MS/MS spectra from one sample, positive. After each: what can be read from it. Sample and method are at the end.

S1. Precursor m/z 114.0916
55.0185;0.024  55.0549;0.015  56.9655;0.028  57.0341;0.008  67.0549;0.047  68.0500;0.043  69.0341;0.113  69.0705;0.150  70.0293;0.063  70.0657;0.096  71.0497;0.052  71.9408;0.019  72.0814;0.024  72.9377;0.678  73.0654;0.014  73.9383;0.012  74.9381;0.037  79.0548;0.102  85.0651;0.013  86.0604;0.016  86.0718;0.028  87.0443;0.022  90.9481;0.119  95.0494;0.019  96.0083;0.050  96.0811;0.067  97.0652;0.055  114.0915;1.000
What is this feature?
Likely formula C6H11NO ([M+H]+, ion C6H12NO+). It comes off at 71 s.

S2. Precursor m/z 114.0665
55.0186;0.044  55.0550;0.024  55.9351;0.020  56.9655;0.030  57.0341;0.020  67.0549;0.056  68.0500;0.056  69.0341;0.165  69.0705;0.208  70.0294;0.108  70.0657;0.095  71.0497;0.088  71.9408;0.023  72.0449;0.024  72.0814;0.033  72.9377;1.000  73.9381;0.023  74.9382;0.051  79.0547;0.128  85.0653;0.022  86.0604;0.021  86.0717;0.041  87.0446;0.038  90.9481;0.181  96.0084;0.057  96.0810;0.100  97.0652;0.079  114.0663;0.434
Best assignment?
Ion formula probably C4H8N3O+. It comes off at 71 s.

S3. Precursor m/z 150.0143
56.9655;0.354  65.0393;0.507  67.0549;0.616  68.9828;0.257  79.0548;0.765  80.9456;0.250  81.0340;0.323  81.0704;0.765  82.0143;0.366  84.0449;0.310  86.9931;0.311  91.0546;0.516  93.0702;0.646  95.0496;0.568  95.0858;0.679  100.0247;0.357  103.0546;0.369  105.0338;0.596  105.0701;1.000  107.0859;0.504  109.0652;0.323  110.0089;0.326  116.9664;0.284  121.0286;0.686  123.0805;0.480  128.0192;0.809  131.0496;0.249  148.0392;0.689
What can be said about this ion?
Not annotated. It comes off at 72 s.

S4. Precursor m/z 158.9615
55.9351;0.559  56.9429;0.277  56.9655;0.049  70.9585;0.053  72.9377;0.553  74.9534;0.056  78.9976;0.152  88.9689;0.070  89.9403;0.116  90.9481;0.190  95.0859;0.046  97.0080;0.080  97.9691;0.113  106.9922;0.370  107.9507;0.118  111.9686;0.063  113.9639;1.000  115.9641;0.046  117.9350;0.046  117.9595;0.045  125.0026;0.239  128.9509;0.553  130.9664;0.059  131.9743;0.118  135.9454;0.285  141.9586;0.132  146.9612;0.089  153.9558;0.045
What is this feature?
Likely inorganic or metal-containing ion. It comes off at 73 s.

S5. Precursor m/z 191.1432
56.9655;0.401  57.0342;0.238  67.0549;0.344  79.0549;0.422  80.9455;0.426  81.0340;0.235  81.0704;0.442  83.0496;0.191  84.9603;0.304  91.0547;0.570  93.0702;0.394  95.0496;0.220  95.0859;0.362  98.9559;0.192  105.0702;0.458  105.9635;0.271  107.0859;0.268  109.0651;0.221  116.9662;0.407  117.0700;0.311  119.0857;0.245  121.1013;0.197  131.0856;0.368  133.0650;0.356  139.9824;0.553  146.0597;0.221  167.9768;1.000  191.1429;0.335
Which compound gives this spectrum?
Small ions: 131.0856 C10H11+, 121.1013 C9H13+, 119.0857 C9H11+, 117.0700 C9H9+, 109.0651 C7H9O+, 107.0859 C8H11+, 105.0702 C8H9+, 95.0859 C7H11+, 95.0496 C6H7O+, 93.0702 C7H9+, 91.0547 C7H7+, 83.0496 C5H7O+, 81.0704 C6H9+, 81.0340 C5H5O+, 79.0549 C6H7+, 67.0549 C5H7+, 57.0342 C3H5O+. Possible markers: 91.0547 (benzyl or tropylium). It comes off at 73 s.

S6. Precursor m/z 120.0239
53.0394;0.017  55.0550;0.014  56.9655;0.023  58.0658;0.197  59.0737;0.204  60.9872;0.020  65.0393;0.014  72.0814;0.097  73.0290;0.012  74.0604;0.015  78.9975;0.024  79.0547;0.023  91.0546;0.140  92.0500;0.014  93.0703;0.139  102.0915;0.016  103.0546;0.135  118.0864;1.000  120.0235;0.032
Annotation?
Unknown. It comes off at 73 s.

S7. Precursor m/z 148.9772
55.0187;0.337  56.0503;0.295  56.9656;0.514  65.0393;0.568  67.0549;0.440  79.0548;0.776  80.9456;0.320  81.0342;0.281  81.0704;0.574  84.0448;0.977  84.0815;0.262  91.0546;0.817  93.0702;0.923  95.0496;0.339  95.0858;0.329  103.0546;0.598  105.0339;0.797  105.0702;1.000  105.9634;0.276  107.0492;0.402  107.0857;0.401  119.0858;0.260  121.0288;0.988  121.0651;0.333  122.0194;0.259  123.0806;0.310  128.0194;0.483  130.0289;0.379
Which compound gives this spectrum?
Unassigned. It comes off at 73 s.

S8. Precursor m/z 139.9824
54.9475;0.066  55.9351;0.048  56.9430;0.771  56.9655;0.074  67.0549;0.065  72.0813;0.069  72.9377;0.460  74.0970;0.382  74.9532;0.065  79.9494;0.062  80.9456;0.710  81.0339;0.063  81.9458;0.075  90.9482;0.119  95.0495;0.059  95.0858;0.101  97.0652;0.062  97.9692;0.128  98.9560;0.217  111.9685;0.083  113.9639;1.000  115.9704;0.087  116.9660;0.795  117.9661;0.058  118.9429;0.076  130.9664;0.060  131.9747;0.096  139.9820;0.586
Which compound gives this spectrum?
Likely inorganic or metal-containing ion. It comes off at 73 s.

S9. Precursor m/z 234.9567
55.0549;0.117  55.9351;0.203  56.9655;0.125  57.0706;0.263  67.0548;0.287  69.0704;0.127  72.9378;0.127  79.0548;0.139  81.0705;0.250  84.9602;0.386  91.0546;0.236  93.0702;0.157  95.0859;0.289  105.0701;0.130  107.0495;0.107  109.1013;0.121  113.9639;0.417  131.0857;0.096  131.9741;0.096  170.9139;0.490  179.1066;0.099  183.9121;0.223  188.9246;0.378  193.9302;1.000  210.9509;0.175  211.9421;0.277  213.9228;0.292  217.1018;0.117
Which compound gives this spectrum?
Likely inorganic or metal-containing ion. This scan alone may not settle the call. It comes off at 74 s.

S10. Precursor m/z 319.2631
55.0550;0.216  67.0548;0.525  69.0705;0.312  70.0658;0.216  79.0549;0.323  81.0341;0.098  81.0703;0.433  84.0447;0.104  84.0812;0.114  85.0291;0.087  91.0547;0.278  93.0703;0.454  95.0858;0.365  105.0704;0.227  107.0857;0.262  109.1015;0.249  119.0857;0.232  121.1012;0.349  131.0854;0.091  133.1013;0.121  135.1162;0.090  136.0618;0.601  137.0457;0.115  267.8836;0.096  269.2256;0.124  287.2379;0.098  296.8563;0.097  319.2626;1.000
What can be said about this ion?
Neutral losses: CH4O to 287.2379. Small ions: 133.1013 C10H13+, 131.0854 C10H11+, 121.1012 C9H13+, 119.0857 C9H11+, 109.1015 C8H13+, 107.0857 C8H11+, 105.0704 C8H9+, 95.0858 C7H11+, 93.0703 C7H9+, 91.0547 C7H7+, 85.0291 C4H5O2+, 84.0812 C5H10N+, 84.0447 C4H6NO+, 81.0703 C6H9+, 81.0341 C5H5O+, 79.0549 C6H7+, 70.0658 C4H8N+, 69.0705 C5H9+, 67.0548 C5H7+, 55.0550 C4H7+. Possible markers: 91.0547 (benzyl or tropylium), 84.0812 (lysine or pipecolate immonium), 84.0447 (glutamate or glutamine fragment). It comes off at 74 s.

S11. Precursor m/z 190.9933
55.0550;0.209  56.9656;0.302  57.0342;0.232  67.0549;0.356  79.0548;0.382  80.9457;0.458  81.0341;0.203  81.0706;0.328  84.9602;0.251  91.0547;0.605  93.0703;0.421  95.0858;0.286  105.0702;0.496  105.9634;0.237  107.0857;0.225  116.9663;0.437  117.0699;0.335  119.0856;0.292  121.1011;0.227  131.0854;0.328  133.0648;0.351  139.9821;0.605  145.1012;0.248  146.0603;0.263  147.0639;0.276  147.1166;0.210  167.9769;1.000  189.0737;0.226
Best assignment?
Likely inorganic or metal-containing ion. This scan alone may not settle the call. It comes off at 74 s.

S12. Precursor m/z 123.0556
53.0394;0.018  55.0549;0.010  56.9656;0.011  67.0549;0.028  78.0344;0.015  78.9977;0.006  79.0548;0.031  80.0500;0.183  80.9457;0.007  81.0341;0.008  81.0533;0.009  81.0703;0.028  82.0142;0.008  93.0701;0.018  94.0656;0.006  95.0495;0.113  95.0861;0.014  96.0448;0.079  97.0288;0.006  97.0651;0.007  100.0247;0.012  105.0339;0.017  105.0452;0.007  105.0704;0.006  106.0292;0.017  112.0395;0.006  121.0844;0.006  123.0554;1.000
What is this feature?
Tentatively Nicotinamide, NC(=O)c1cccnc1 or a related isomer (C6H6N2O, [M+H]+). It comes off at 74 s.
Assigned peaks: m/z 123.0554 C6H7N2O+ (precursor) | m/z 106.0292 C6H4NO+ (NH3 lost) | m/z 96.0448 C5H6NO+ (HCN lost) | m/z 81.0341 C5H5O+ (CH2N2 lost) | m/z 80.0500 C5H6N+ (HNCO lost) | m/z 78.0344 C5H4N+ (CH3NO lost) | m/z 67.0549 C5H7+ (CN2O lost) | m/z 55.0549 C4H7+ (C2N2O lost) | m/z 53.0394 C4H5+ (C2H2N2O lost)
Possible structures for C6H6N2O [M+H]+ (probability): Nicotinamide, NC(=O)c1cccnc1, p=0.42 | none of these, p=0.58

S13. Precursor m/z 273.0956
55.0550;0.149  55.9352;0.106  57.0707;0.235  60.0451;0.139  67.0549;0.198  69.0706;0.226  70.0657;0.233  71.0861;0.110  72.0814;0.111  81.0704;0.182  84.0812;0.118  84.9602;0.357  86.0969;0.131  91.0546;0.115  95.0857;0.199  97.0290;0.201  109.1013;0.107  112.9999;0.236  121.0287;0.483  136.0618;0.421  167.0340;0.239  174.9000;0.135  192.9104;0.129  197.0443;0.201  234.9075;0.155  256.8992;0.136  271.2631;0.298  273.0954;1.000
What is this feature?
Likely formula C11H14N4O3 ([M+Na]+, ion C11H14N4NaO3+). This ion alone may not settle the call. It comes off at 74 s.
Assigned peaks: m/z 273.0954 C11H14N4NaO3+ (precursor) | m/z 197.0443 C8H6N4NaO+ (C3H8O2 lost) | m/z 167.0340 C7H4N4Na+ (C4H10O3 lost) | m/z 121.0287 C7H5O2+ (C4H9N4NaO lost) | m/z 109.1013 C8H13+ (C3HN4NaO3 lost) | m/z 97.0290 C5H5O2+ (C6H9N4NaO lost) | m/z 95.0857 C7H11+ (C4H3N4NaO3 lost) | m/z 91.0546 C7H7+ (C4H7N4NaO3 lost) | m/z 86.0969 C5H12N+ (C6H2N3NaO3 lost) | m/z 84.0812 C5H10N+ (C6H4N3NaO3 lost) | m/z 81.0704 C6H9+ (C5H5N4NaO3 lost) | m/z 72.0814 C4H10N+ | m/z 71.0861 C5H11+ | m/z 70.0657 C4H8N+ | m/z 69.0706 C5H9+ | m/z 67.0549 C5H7+ | m/z 60.0451 C2H6NO+ | m/z 57.0707 C4H9+ | m/z 55.0550 C4H7+

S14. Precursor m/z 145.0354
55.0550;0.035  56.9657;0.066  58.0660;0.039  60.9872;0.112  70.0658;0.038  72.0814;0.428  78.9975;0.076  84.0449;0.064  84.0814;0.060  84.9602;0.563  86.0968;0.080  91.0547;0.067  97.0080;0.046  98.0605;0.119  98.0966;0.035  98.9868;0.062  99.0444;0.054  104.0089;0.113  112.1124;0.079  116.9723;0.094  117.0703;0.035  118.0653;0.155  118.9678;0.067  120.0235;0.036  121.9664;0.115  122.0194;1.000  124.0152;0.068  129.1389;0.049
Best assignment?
Small ions: 99.0444 C5H7O2+. It comes off at 74 s.

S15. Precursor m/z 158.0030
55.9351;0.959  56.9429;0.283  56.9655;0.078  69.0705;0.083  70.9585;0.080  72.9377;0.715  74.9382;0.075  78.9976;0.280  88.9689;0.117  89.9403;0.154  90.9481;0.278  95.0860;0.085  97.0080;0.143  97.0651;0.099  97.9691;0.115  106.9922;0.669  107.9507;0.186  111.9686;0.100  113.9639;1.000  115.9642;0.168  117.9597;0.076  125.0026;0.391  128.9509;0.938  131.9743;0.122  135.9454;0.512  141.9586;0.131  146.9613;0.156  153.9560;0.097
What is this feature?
Likely inorganic or metal-containing ion. It comes off at 74 s.

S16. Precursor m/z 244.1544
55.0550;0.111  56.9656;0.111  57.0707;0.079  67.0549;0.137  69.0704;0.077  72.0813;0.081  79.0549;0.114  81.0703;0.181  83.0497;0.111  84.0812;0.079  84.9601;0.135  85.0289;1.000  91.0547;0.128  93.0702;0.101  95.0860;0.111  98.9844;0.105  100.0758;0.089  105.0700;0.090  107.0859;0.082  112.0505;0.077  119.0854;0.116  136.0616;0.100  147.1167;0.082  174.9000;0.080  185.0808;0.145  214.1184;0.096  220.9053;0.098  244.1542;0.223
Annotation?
Ion formula probably C12H22NO4+. It comes off at 74 s.
Assigned peaks: m/z 244.1542 C12H22NO4+ (precursor) | m/z 185.0808 C9H13O4+ (C3H9N lost) | m/z 147.1167 C11H15+ (CH7NO4 lost) | m/z 136.0616 C4H10NO4+ (C8H12 lost) | m/z 119.0854 C9H11+ (C3H11NO4 lost) | m/z 107.0859 C8H11+ (C4H11NO4 lost) | m/z 105.0700 C8H9+ (C4H13NO4 lost) | m/z 100.0758 C5H10NO+ (C7H12O3 lost) | m/z 95.0860 C7H11+ (C5H11NO4 lost) | m/z 93.0702 C7H9+ (C5H13NO4 lost) | m/z 91.0547 C7H7+ (C5H15NO4 lost) | m/z 85.0289 C4H5O2+ (C8H17NO2 lost) | m/z 84.0812 C5H10N+ (C7H12O4 lost) | m/z 83.0497 C5H7O+ (C7H15NO3 lost) | m/z 81.0703 C6H9+ (C6H13NO4 lost) | m/z 79.0549 C6H7+ (C6H15NO4 lost) | m/z 72.0813 C4H10N+ (C8H12O4 lost) | m/z 69.0704 C5H9+ (C7H13NO4 lost) | m/z 67.0549 C5H7+ (C7H15NO4 lost) | m/z 57.0707 C4H9+ (C8H13NO4 lost) | m/z 55.0550 C4H7+ (C8H15NO4 lost)

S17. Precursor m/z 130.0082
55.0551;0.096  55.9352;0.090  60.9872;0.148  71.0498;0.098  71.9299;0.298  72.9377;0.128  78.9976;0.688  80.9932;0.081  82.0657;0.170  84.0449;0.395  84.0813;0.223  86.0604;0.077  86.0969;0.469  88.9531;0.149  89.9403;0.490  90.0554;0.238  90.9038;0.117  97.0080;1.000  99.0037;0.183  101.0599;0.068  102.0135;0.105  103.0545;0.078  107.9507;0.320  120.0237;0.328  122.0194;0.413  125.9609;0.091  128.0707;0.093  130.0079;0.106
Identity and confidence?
Neutral losses: CO to 102.0135. It comes off at 75 s.

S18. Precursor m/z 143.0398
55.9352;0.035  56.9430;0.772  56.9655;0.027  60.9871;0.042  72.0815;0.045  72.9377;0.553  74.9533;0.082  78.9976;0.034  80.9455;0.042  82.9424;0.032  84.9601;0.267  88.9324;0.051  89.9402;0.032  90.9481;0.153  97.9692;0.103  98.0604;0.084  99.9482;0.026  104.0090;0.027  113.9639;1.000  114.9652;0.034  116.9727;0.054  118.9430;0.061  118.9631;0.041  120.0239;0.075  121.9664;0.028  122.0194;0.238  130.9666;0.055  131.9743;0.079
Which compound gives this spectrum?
Likely inorganic or metal-containing ion. This scan alone may not settle the call. It comes off at 75 s.

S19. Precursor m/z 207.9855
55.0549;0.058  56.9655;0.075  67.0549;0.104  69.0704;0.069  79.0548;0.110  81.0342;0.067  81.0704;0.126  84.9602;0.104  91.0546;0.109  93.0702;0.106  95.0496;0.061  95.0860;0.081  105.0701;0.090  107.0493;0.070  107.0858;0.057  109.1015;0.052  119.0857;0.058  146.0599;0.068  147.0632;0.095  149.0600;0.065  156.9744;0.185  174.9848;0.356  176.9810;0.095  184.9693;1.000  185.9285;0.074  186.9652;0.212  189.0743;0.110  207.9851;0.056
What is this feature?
Unknown. It comes off at 75 s.

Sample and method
Species: Mus musculus
Mass spectrometer: Q Exactive
Study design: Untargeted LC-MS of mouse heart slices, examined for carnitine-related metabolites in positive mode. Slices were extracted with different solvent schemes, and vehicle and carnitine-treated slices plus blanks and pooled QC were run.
This injection: method: C8 column, positive mode, Q Exactive; material: heart slices
Data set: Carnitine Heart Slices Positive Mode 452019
